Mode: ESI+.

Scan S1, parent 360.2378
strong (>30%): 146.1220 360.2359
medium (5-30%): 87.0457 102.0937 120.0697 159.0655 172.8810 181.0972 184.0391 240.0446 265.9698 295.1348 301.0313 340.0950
Low-mass fragments fit 159.0655 C7H11O4+. tR 170 s.

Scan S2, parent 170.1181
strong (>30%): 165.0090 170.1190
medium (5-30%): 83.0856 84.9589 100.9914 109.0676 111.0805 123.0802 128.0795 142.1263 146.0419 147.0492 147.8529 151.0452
Low-mass fragments fit 123.0802 C8H11O+, 111.0805 C7H11O+, 83.0856 C6H11+. tR 178 s.

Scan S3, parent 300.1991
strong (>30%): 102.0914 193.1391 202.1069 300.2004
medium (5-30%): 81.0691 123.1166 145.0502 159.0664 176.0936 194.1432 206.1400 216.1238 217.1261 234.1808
Low-mass fragments fit 123.1166 C9H15+, 102.0914 C5H12NO+. tR 176 s.

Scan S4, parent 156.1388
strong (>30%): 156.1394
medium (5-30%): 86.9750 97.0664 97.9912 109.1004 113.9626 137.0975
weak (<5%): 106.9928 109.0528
Best ion formula, uncertain: C9H18NO+. A better scan would help confirm this. tR 176 s.

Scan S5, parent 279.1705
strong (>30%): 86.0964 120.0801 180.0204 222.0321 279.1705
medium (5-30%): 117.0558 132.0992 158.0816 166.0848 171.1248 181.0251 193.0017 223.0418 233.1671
Likely formula C15H22N2O3 ([M+H]+, ion C15H23N2O3+). tR 183 s.

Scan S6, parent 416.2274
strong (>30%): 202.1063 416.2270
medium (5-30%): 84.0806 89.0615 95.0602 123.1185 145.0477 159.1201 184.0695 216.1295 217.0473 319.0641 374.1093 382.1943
Low-mass fragments fit 95.0602 C5H7N2+, 84.0806 C5H10N+. Commonly read as 84.0806 (lysine or pipecolate immonium), though other structures fit. tR 178 s.

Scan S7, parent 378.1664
strong (>30%): 120.0678 [C7H8N2+•] 231.1135 [C13H15N2O2+] 360.1563 [C18H22N3O5+ (H2O lost)]
medium (5-30%): 84.0448 [C4H6NO+] 102.0519 108.0441 [C6H6NO+] 120.0458 129.0792 186.0896 187.9453 188.0713 [C11H10NO2+] 259.1078 [C14H15N2O3+] 313.2149 338.7764
Likely formula C18H23N3O6 ([M+H]+, ion C18H24N3O6+). tR 173 s.
Ranked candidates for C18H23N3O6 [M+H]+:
- CC(C)CC(C(=O)NC(C(=O)O)C(C)O)n1c(=O)[nH]c2ccccc2c1=O, p=22%
- not listed, p=78%

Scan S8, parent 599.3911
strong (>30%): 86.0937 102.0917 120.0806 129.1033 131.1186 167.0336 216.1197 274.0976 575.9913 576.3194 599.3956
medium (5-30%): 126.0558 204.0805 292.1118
Low-mass fragments fit 120.0806 C8H10N+, 102.0917 C5H12NO+. Commonly read as 120.0806 (phenylalanine immonium), though other structures fit. tR 175 s.

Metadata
Species: Homo sapiens
Mass spectrometer: maXis 4G
Preparation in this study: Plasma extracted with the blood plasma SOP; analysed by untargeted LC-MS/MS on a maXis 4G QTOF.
Clinical group: healthy
Material: blood plasma
Data set: Nobel twin study blood plasma
Keywords: blood, serum, twins, NAFLD, Cirrhosis
MassIVE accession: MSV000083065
